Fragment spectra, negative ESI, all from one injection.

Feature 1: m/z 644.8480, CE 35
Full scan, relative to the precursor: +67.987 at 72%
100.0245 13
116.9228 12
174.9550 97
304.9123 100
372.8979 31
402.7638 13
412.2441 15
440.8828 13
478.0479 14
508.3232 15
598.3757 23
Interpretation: Likely inorganic or metal-containing ion. Observed at 14.4 min.

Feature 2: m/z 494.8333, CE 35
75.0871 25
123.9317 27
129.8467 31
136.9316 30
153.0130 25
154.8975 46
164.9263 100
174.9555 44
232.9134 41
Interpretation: Likely inorganic or metal-containing ion. The spectrum may be mixed. Observed at 14.4 min.

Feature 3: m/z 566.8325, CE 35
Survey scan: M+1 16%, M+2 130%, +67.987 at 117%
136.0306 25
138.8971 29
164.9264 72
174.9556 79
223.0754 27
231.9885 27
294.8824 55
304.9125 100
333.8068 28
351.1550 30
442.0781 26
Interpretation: Likely inorganic or metal-containing ion. Observed at 14.4 min.

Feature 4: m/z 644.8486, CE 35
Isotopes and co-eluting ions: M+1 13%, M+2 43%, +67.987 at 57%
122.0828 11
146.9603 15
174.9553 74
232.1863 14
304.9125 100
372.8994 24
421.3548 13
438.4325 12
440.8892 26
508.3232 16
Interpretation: Likely inorganic or metal-containing ion. Observed at 14.3 min.

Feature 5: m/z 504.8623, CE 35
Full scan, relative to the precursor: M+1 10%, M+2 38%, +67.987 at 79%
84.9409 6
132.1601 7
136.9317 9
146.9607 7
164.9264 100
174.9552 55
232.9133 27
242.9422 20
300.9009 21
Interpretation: Likely inorganic or metal-containing ion. Observed at 14.3 min.

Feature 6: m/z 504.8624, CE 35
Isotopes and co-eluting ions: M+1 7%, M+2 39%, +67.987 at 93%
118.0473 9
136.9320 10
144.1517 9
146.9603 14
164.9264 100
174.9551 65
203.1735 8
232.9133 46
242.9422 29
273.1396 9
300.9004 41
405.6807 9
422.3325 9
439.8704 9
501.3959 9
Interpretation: Likely inorganic or metal-containing ion. Observed at 14.4 min.

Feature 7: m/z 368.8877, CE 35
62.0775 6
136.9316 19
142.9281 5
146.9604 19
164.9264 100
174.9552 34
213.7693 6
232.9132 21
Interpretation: Likely inorganic or metal-containing ion. The spectrum may be mixed. Observed at 14.3 min.

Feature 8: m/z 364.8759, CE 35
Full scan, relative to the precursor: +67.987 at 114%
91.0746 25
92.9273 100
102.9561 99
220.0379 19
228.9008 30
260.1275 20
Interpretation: Likely salt cluster ion: C4O4Cl2F6Na3-. A better scan would help confirm this. Observed at 14.4 min.

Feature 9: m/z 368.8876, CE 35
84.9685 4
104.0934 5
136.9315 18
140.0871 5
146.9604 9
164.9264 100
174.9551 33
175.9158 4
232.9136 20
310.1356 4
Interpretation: Likely inorganic or metal-containing ion. The spectrum may be mixed. Observed at 14.4 min.

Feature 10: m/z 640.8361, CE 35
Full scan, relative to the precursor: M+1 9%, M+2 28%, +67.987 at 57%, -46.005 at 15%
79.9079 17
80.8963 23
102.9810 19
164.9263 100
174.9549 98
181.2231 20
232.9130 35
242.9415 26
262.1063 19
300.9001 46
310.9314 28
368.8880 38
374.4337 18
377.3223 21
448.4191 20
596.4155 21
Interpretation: Likely inorganic or metal-containing ion. Observed at 14.3 min.

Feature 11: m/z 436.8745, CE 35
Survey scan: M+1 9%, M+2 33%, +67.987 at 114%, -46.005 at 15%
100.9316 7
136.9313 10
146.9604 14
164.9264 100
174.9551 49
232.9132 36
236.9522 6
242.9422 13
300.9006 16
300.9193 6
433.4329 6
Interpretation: Likely inorganic or metal-containing ion. Observed at 14.4 min.

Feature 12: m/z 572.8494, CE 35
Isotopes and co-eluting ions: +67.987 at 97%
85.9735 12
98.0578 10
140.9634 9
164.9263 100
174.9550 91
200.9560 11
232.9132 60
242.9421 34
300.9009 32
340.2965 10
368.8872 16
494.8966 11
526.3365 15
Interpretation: Likely inorganic or metal-containing ion. Observed at 14.3 min.

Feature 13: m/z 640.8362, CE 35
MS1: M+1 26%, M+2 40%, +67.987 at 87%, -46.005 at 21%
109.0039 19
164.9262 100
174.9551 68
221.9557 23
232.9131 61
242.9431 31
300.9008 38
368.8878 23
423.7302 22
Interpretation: Likely inorganic or metal-containing ion. Observed at 14.4 min.

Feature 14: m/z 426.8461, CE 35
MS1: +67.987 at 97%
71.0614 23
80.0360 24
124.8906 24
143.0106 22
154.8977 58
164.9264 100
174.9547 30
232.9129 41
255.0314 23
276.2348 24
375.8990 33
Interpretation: Likely inorganic or metal-containing ion. Observed at 14.4 min.

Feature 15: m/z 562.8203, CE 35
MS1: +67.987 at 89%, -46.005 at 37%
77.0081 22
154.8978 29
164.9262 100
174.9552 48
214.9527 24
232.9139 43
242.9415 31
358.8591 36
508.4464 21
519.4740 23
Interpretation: Likely inorganic or metal-containing ion. Observed at 14.4 min.

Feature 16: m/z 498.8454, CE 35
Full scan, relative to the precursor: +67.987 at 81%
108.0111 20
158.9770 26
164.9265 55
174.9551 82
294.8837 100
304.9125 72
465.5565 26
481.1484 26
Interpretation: Likely inorganic or metal-containing ion. Observed at 14.4 min.

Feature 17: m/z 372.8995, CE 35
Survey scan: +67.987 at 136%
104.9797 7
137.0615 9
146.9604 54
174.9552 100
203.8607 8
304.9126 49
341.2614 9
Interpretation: Likely inorganic or metal-containing ion. Observed at 14.3 min.

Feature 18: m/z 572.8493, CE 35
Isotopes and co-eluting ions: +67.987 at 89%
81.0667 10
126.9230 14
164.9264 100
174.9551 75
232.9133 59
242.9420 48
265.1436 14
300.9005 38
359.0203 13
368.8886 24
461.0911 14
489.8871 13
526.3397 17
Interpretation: Likely inorganic or metal-containing ion. Observed at 14.4 min.

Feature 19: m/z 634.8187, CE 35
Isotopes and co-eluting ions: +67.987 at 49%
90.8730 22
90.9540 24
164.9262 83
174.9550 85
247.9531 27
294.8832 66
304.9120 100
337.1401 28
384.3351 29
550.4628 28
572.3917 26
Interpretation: Likely inorganic or metal-containing ion. Observed at 14.3 min.

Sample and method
Source: Homo sapiens
Instrument: Obitrap ID-X Tribrid
Sample metadata: time: 2-10 days (fresh, pre-placement); method: HILIC, negative ESI, metabolomics; material: tibial bone; clinical group: deceased body donor; decomposition stage: Fresh
Title: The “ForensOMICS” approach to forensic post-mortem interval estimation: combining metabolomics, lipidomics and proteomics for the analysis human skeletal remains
